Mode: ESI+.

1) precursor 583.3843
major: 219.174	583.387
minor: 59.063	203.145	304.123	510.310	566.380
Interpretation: Ion formula probably C33H51N4O5+. Confidence 0.57. Observed at 5.7 min.
Peak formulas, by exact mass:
- 219.174: C15H23O+
- 583.387: C33H51N4O5+ precursor
Chance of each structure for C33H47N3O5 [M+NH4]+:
- CC(C)(C)c1cc(Cn2c(=O)[nH]c(=O)n(Cc3cc(C(C)(C)C)c(O)c(C(C)(C)C)c3)c2=O)cc(C(C)(C)C)c1O, p=27%
- something else, p=73%

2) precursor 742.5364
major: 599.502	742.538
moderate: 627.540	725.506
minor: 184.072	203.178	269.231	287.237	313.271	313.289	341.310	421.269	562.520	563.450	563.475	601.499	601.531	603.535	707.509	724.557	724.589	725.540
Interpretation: [M+NH4]+ of C41H73O8P; a weak lead is CCCCCC=CCC=CCC=CCC=CCCCC(=O)OC(COC(=O)CCCCCCCCCCCCCCC)COP(=O)(O)OCC or something close to it. Likely class: Glycerophospholipids. Confidence 0.50. Observed at 5.9 min.
Peak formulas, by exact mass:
- 313.271: C19H37O3+
- 421.269: C21H42O6P+
- 599.502: C39H67O4+
- 742.538: C41H77NO8P+ precursor
Chance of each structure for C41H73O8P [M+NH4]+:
- CCCCCC=CCC=CCC=CCC=CCCCC(=O)OC(COC(=O)CCCCCCCCCCCCCCC)COP(=O)(O)OCC, p=50%
- CCCCCC=CCC=CCC=CCC=CCCCC(=O)OCC(COP(=O)(O)OCC)OC(=O)CCCCCCCCCCCCCCC (in silico), p=3%
- something else, p=47%

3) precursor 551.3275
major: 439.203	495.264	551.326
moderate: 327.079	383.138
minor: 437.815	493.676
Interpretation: [M+H]+ of C34H47O4P; best candidate, uncertain: bis(2,4-ditert-butylphenyl) phenyl phosphate, CC(C)(C)c1ccc(OP(=O)(Oc2ccccc2)Oc2ccc(C(C)(C)C)cc2C(C)(C)C)c(C(C)(C)C)c1. Likely class: Organic phosphoric acids and derivatives. Confidence 0.55. Observed at 5.7 min.
Peak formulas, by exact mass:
- 327.079: C18H16O4P+
- 439.203: C26H32O4P+
- 495.264: C30H40O4P+
- 551.326: C34H48O4P+ precursor
Chance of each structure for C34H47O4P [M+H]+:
- bis(2,4-ditert-butylphenyl) phenyl phosphate, CC(C)(C)c1ccc(OP(=O)(Oc2ccccc2)Oc2ccc(C(C)(C)C)cc2C(C)(C)C)c(C(C)(C)C)c1, p=55%
- something else, p=45%

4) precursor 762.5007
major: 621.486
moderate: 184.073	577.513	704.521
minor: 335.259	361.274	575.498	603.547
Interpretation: Ion formula probably C43H73NO8P+. Observed at 5.7 min.

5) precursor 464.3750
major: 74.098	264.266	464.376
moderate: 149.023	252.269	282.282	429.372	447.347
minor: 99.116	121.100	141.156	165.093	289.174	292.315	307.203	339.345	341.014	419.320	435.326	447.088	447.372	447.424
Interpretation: Ion formula probably C28H50NO4+. A better scan would help confirm this. Observed at 5.5 min.

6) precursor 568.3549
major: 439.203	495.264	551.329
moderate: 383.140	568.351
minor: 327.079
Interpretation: Likely formula C34H47O4P ([M+NH4]+, ion C34H51NO4P+). Confidence 0.90. Observed at 5.7 min.
Peak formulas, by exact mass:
- 327.079: C18H16O4P+
- 383.140: C22H24O4P+
- 439.203: C26H32O4P+
- 495.264: C30H40O4P+
- 551.329: C34H48O4P+
- 568.351: C34H51NO4P+ precursor
Chance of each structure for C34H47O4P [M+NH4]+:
- bis(2,4-ditert-butylphenyl) phenyl phosphate, CC(C)(C)c1ccc(OP(=O)(Oc2ccccc2)Oc2ccc(C(C)(C)C)cc2C(C)(C)C)c(C(C)(C)C)c1, p=22%
- CC(C)(C)c1ccc(OP(=O)(Oc2ccc(C(C)(C)C)cc2)Oc2ccc(C(C)(C)C)cc2C(C)(C)C)cc1 (in silico), p=12%
- something else, p=66%

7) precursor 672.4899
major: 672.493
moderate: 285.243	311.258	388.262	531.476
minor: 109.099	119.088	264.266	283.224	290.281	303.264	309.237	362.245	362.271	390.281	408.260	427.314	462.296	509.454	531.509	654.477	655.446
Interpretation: Tentatively the lipid PE O-32:3 (C37H70NO7P, [M+H]+). Confidence 0.65. Observed at 6.1 min.
Peak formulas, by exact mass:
- 285.243: C17H33O3+
- 311.258: C19H35O3+
- 362.245: C18H37NO4P+
- 388.262: C20H39NO4P+
- 462.296: C23H45NO6P+
- 509.454: C32H61O4+
- 531.476: C35H63O3+
- 672.493: C37H71NO7P+ precursor

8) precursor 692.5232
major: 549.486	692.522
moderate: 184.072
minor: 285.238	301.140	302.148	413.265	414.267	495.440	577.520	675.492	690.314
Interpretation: Likely formula C37H71O8P ([M+NH4]+, ion C37H75NO8P+). Likely class: Glycerophospholipids. Confidence 0.92. Observed at 5.7 min.
Peak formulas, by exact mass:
- 184.072: C9H12O4+•
- 413.265: C19H42O7P+
- 549.486: C35H65O4+
- 675.492: C37H72O8P+
- 692.522: C37H75NO8P+ precursor
Chance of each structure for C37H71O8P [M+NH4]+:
- CCCCCCCCC=CCCCCCCCC(=O)OC(COC(=O)CCCCCCCCCCCCC)COP(=O)(O)OCC, p=18%
- CCCCCCC=CCCCCCCCC(=O)OC(COC(=O)CCCCCCCCCCCCCCC)COP(=O)(O)OCC, p=15%
- CCCCCCCC=CCCCCCCCC(=O)OC(COC(=O)CCCCCCCCCCCCCC)COP(=O)(O)OCC, p=8%
- CCCCCCCCC=CCCCCCCCCCC(=O)OC(COC(=O)CCCCCCCCCCC)COP(=O)(O)OCC, p=4%
- CCCCCC=CCCCCCCCC(=O)OC(COC(=O)CCCCCCCCCCCCCCCC)COP(=O)(O)OCC, p=4%
- something else, p=51%

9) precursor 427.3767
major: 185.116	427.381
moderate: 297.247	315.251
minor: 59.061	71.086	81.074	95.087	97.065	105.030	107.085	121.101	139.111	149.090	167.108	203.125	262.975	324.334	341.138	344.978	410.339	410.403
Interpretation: Ranked ion formulas (unconfirmed): C26H51O4+ (score 0.72, explains 53%). If right, neutral C26H50O4, [M+H]+. If C26H51O4+: fragments: 315.251 C18H35O4+, 185.116 C10H17O3+, 139.111 C9H15O+, 121.101 C9H13+, 71.086 C5H11+. Observed at 5.6 min.

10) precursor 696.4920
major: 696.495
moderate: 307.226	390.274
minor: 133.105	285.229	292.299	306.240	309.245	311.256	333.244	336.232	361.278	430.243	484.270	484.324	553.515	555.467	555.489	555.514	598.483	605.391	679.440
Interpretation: Tentatively the lipid PE O-34:5 (C39H70NO7P, [M+H]+). Confidence 0.58. Observed at 6.1 min.
Peak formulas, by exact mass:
- 292.299: C20H38N+
- 307.226: C19H31O3+
- 309.245: C22H31N+•
- 311.256: C19H35O3+
- 333.244: C21H33O3+
- 361.278: C26H35N+•
- 390.274: C20H41NO4P+
- 553.515: C35H69O4+
- 555.489: C34H68O3P+
- 555.514: C38H67O2+
- 696.495: C39H71NO7P+ precursor

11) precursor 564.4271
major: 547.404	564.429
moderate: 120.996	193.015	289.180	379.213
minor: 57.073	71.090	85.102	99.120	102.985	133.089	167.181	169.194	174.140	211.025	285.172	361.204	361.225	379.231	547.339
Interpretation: [M+NH4]+ of C30H58O6S; a weak lead is Propanoic acid, 3,3'-sulfonylbis-, didodecyl ester, CCCCCCCCCCCCOC(=O)CCS(=O)(=O)CCC(=O)OCCCCCCCCCCCC or something close to it. Confidence 0.61. Observed at 5.9 min.
Peak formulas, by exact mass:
- 120.996: C3H5O3S+
- 289.180: C18H25O3+
- 379.213: C18H35O6S+
- 547.404: C30H59O6S+
- 564.429: C30H62NO6S+ precursor
Chance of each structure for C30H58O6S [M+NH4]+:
- Propanoic acid, 3,3'-sulfonylbis-, didodecyl ester, CCCCCCCCCCCCOC(=O)CCS(=O)(=O)CCC(=O)OCCCCCCCCCCCC, p=61%
- something else, p=39%

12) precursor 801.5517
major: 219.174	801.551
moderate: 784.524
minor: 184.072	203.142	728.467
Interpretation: [M+NH4]+ of C48H69N3O6; best candidate, uncertain: Irganox 3114, CC(C)(C)c1cc(Cn2c(=O)n(Cc3cc(C(C)(C)C)c(O)c(C(C)(C)C)c3)c(=O)n(Cc3cc(C(C)(C)C)c(O)c(C(C)(C)C)c3)c2=O)cc(C(C)(C)C)c1O. Likely class: Benzene and substituted derivatives. Confidence 0.65. Observed at 5.5 min.
Peak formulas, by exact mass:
- 219.174: C15H23O+
- 784.524: C48H70N3O6+
- 801.551: C48H73N4O6+ precursor
Chance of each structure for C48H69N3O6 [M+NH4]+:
- Irganox 3114, CC(C)(C)c1cc(Cn2c(=O)n(Cc3cc(C(C)(C)C)c(O)c(C(C)(C)C)c3)c(=O)n(Cc3cc(C(C)(C)C)c(O)c(C(C)(C)C)c3)c2=O)cc(C(C)(C)C)c1O, p=65%
- something else, p=35%

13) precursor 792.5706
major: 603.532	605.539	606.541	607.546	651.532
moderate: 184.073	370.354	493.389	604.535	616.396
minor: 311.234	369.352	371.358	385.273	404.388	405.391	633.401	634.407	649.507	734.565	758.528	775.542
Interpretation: Ion formula probably C42H83NO10P+. A better scan would help confirm this. Confidence 0.66. Observed at 6.0 min.
Peak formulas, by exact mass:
- 184.073: C5H15NO4P+
- 369.352: C27H45+
- 493.389: C30H53O5+
- 603.532: C39H71O4+
- 634.407: C32H61NO9P+
- 651.532: C36H76O7P+
- 758.528: C41H77NO9P+
- 775.542: C42H80O10P+

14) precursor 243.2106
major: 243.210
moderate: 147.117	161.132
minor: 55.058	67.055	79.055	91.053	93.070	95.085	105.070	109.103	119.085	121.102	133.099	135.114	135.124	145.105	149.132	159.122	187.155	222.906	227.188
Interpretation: Ion formula probably C18H27+. Confidence 0.80. Observed at 6.1 min.
Peak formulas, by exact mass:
- 67.055: C5H7+
- 79.055: C6H7+
- 93.070: C7H9+
- 95.085: C7H11+
- 105.070: C8H9+
- 119.085: C9H11+
- 121.102: C9H13+
- 147.117: C11H15+
- 149.132: C11H17+
- 161.132: C12H17+
- 243.210: C18H27+ precursor

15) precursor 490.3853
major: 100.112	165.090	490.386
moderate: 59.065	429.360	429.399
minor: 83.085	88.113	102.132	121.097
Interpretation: Likely formula C30H51NO4 ([M+H]+, ion C30H52NO4+). Confidence 0.80. Observed at 5.5 min.
Peak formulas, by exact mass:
- 83.085: C6H11+
- 100.112: C6H14N+
- 165.090: C10H13O2+
- 429.360: C28H47NO2+•
- 429.399: C29H51NO+•
- 490.386: C30H52NO4+ precursor

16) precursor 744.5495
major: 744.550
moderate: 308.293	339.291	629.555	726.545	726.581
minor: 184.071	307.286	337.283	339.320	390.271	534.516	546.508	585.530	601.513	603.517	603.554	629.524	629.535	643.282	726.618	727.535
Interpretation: [M+H]+ of C41H78NO8P; a weak lead is LNAPE 18:1/N-18:1, CCCCCCCCC=CCCCCCCCC(=O)NCCOP(=O)(O)OCC(O)COC(=O)CCCCCCCC=CCCCCCCCC or something close to it. Confidence 0.59. Observed at 5.5 min.
Peak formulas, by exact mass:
- 308.293: C20H38NO+
- 339.291: C21H39O3+
- 546.508: C32H68NO5+
- 629.524: C37H74O5P+
- 726.545: C41H77NO7P+
- 744.550: C41H79NO8P+ precursor

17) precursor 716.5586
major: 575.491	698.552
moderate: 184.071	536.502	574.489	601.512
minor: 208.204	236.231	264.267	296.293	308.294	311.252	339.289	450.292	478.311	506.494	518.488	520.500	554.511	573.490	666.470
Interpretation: Likely formula C40H78NO7P ([M+H]+, ion C40H79NO7P+). Likely class: Glycerophospholipids. A better scan would help confirm this. Confidence 0.77. Observed at 6.1 min.
Peak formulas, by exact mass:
- 308.294: C20H38NO+
- 536.502: C34H66NO3+
- 573.490: C37H65O4+

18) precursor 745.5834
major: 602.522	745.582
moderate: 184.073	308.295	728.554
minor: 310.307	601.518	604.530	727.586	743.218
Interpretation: Ion formula probably C41H82N2O7P+. Observed at 5.9 min.

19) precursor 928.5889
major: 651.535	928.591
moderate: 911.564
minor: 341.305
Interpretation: Tentatively the lipid PI 40:6 (C49H83O13P, [M+NH4]+). Confidence 0.58. Observed at 5.7 min.
Peak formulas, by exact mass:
- 911.564: C49H84O13P+
- 928.591: C49H87NO13P+ precursor

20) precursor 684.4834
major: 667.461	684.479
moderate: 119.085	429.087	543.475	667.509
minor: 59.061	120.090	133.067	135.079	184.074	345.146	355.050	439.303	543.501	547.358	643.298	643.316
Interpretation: Losses from the precursor: NH3 to 667.461. By mass alone: 119.085 C9H11+. Observed at 5.9 min.

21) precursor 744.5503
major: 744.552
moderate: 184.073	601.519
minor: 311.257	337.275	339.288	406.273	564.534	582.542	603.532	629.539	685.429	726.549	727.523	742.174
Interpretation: Ion formula probably C41H79NO8P+. Likely class: Glycerophospholipids. Confidence 0.77. Observed at 6.0 min.
Peak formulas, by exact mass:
- 184.073: C5H15NO4P+
- 339.288: C21H39O3+
- 601.519: C39H69O4+
- 603.532: C39H71O4+
- 727.523: C41H76O8P+
- 744.552: C41H79NO8P+ precursor

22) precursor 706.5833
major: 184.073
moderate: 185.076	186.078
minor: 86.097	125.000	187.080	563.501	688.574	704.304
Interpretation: Ranked ion formulas (unconfirmed): C38H81N3O6P+ (score 0.54, explains 87%). If right, neutral C38H80N3O6P, [M+H]+. Observed at 6.0 min.

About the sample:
Source: Mus musculus
Sample: treatment: control diet; strain: C57BL/6; material: sciatic nerve; time: 16 weeks of age
Project: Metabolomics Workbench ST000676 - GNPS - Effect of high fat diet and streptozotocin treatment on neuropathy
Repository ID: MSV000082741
